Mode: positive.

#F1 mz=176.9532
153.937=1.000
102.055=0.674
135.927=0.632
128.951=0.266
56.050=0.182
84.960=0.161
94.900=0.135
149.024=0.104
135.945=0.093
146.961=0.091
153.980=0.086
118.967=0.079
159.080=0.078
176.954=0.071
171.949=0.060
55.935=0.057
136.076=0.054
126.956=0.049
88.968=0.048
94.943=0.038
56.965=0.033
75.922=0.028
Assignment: Likely inorganic or metal-containing ion. Confidence 0.80. Elutes at 772 s.

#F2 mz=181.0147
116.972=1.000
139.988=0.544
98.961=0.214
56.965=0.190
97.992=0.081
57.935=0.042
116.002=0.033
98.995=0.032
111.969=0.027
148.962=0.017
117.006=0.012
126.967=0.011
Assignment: Likely inorganic or metal-containing ion. Confidence 0.80. Elutes at 773 s.

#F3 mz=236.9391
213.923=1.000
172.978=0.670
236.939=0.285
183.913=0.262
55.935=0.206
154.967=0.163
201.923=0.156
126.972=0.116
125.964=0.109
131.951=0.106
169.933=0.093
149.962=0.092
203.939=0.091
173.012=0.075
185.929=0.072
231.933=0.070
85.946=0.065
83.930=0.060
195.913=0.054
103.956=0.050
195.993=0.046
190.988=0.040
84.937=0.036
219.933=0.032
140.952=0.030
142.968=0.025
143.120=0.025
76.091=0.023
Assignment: Likely inorganic or metal-containing ion. Confidence 0.80. Elutes at 776 s.

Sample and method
Organism: Mus musculus
Mass spectrometer: Q Exactive
Study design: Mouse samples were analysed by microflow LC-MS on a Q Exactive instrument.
Preparation in this study: Microflow LC on a Q Exactive.
This injection: method: microflow LC, Q Exactive
Data set: 07192021 samples QE data
MassIVE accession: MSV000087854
